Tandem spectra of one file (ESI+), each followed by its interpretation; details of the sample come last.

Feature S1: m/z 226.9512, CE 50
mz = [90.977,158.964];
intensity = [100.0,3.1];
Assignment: Likely salt cluster ion: C3H3O6Na4+. (p = 0.97). It comes off at 511 s.

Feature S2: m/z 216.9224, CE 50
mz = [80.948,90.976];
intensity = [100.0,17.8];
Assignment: Likely salt cluster ion: C2O2ClF3Na3+. (p = 0.97). It comes off at 511 s.

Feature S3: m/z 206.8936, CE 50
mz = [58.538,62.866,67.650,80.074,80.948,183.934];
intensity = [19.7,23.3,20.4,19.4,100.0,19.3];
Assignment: Likely salt cluster ion: CHO2Cl2Na4+. A better scan would help confirm this. (p = 0.95). It comes off at 511 s.

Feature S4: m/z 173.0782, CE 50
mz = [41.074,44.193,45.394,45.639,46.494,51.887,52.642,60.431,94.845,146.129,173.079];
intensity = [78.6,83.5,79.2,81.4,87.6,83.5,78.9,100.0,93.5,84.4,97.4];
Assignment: The ion is C6H14NaO4+. This ion alone may not settle the call. Much of the strong signal is not assigned to this ion. It comes off at 512 s.

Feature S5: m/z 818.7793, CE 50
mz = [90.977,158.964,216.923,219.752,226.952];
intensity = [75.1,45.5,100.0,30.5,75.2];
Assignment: Likely salt cluster ion: C10H10O20Cl2Na13+. (p = 0.88). It comes off at 512 s.

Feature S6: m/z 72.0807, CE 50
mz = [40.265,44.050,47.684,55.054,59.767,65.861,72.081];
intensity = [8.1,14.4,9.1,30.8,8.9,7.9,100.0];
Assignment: Mass differences fit NH3 to 55.054, C2H4 to 44.050. Likely formula C4H9N ([M+H]+, ion C4H10N+). (p = 0.88). It comes off at 512 s.
Possible structures (probability): Pyrrolidine, C1CCNC1 as [M+H]+, p=0.22; 1-aminobutan-2-ol, CCC(O)CN as [M+H-H2O]+, p=0.03; something else, p=0.75

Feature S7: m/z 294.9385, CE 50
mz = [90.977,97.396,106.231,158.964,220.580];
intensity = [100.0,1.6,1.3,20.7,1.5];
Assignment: Likely salt cluster ion: C4O4F6Na3+. (p = 0.97). It comes off at 512 s.

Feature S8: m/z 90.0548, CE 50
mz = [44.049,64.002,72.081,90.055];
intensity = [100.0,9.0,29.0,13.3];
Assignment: Mass differences fit CH2O2 to 44.049. Likely formula C3H7NO2 ([M+H]+, ion C3H8NO2+). (p = 0.83). It comes off at 512 s.
Possible structures for C3H7NO2 [M+H]+ (probability): Alanine, CC(N)C(=O)O, p=0.30; Sarcosine, CNCC(=O)O, p=0.03; beta-Alanine, NCCC(=O)O, p=0.03; something else, p=0.64

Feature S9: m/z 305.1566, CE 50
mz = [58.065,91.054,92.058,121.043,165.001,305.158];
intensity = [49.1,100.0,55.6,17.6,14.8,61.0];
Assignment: By mass alone: 91.054 C7H7+, 58.065 C3H8N+. Commonly read as 91.054 (benzyl or tropylium), though other structures fit. The spectrum may be mixed. It comes off at 513 s.

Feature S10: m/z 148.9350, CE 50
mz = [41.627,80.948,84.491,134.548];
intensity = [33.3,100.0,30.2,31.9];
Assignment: Likely salt cluster ion: CHO2ClNa3+. A better scan would help confirm this. (p = 0.95). It comes off at 513 s.

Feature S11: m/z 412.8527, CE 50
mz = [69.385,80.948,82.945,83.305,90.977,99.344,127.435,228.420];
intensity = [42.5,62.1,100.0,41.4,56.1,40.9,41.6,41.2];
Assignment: Reads as inorganic or metal-containing ion. A better scan would help confirm this. (p = 0.78). It comes off at 513 s.

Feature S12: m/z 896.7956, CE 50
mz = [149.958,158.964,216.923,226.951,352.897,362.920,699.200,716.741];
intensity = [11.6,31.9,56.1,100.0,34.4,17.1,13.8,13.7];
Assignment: Likely salt cluster ion: C12H12O24ClNa14+. (p = 0.86). It comes off at 513 s.

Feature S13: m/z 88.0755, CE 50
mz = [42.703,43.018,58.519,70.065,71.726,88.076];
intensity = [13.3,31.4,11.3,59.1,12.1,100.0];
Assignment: Mass differences fit H2O to 70.065, C2H7N to 43.018. Likely formula C4H9NO ([M+H]+, ion C4H10NO+). (p = 0.88). It comes off at 514 s.
Possible structures for C4H9NO [M+H]+ (probability): Dimethylacetamide, CC(=O)N(C)C, p=0.24; 3-aminobutan-2-one, CC(=O)C(C)N, p=0.07; pyrrolidin-3-ol, OC1CCNC1, p=0.04; 2-(1-Aziridinyl)ethanol, OCCN1CC1, p=0.03; something else, p=0.62

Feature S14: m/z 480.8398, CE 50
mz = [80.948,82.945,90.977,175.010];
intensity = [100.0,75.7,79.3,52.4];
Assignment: Reads as inorganic or metal-containing ion. (p = 0.80). It comes off at 514 s.

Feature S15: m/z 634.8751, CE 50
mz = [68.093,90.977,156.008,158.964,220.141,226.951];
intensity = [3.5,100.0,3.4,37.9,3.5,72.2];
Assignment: Reads as inorganic or metal-containing ion. (p = 0.80). It comes off at 514 s.

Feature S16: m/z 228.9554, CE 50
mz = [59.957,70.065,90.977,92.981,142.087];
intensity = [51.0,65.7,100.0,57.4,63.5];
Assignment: Reads as inorganic or metal-containing ion. (p = 0.80). It comes off at 514 s.

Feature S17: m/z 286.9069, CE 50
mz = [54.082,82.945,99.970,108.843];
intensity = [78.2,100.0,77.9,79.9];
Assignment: Reads as inorganic or metal-containing ion. (p = 0.65). It comes off at 514 s.

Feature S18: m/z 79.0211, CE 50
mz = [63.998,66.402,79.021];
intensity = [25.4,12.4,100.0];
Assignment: Likely Dimethyl sulfoxide, C[S+](C)[O-] (C2H6OS, [M+H]+). A better scan would help confirm this. (p = 0.84). It comes off at 514 s.
Possible structures for C2H6OS [M+H]+ (probability): Dimethyl sulfoxide, C[S+](C)[O-], p=0.84; something else, p=0.16

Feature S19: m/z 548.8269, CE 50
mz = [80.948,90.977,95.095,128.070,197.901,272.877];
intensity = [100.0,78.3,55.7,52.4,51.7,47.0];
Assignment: Reads as inorganic or metal-containing ion. (p = 0.65). It comes off at 515 s.

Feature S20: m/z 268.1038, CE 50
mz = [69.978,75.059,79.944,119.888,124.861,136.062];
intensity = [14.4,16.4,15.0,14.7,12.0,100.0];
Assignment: Mass differences fit C5H8O4 to 136.062. Ion formula probably C10H14N5O4+. (p = 0.51). It comes off at 515 s.
Possible structures for C10H13N5O4 [M+H]+ (probability): 2-(hydroxymethyl)-5-(2-imino-1H-purin-9-yl)oxolane-3,4-diol, N=c1nc2c(c[nH]1)ncn2C1OC(CO)C(O)C1O, p=0.14; something else, p=0.86

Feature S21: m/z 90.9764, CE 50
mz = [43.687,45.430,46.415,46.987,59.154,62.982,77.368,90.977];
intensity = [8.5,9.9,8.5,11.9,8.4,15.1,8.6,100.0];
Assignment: Reads as inorganic or metal-containing ion. A better scan would help confirm this. (p = 0.78). It comes off at 515 s.

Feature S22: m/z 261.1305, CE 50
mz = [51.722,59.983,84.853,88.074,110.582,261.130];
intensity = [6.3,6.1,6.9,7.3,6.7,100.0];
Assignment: The ion is C10H22NaO6+. This ion alone may not settle the call. It comes off at 515 s.

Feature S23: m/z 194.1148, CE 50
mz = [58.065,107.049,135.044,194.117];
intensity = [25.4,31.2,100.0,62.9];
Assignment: Likely formula C11H15NO2 ([M+H]+, ion C11H16NO2+). (p = 0.86). It comes off at 515 s.
Possible structures for C11H15NO2 [M+H]+ (probability): Butyl 4-aminobenzoate, CCCCOC(=O)c1ccc(N)cc1, p=0.28; pentyl pyridine-4-carboxylate, CCCCCOC(=O)c1ccncc1, p=0.05; something else, p=0.67

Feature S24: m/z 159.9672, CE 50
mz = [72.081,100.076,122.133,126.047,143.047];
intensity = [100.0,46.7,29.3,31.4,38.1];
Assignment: Reads as inorganic or metal-containing ion. A better scan would help confirm this. (p = 0.78) The spectrum may be mixed. It comes off at 515 s.

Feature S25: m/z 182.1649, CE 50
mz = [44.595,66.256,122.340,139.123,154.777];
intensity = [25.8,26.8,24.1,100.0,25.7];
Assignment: The ion is C10H20N3+. A better scan would help confirm this. Much of the strong signal is not assigned to this ion. It comes off at 515 s.

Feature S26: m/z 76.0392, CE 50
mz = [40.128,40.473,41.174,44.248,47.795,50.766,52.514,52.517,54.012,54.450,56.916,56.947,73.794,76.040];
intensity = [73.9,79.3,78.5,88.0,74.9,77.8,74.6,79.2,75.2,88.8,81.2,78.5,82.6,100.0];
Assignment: Ion formula probably C2H6NO2+. Much of the strong signal is not assigned to this ion. It comes off at 516 s.

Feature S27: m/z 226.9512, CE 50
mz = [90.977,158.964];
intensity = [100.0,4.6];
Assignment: Likely salt cluster ion: C3H3O6Na4+. (p = 0.97). It comes off at 516 s.

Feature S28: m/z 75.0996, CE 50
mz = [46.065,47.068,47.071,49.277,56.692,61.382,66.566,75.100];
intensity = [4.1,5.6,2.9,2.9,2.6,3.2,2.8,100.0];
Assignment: Mass differences fit C2H4 to 47.068. The ion is C4H12N+. The selected precursor is its M+1 isotope peak. It comes off at 516 s.

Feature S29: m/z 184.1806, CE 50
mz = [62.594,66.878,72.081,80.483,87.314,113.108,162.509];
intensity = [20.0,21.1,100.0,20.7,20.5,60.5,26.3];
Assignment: Peaks explained: 113.108 C6H13N2+, 72.081 C4H10N+. The ion is C10H22N3+. (p = 1.00). It comes off at 516 s.

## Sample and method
Mass spectrometer: Thermo Orbitrap Exploris 240
Run type: pooled QC
Sample: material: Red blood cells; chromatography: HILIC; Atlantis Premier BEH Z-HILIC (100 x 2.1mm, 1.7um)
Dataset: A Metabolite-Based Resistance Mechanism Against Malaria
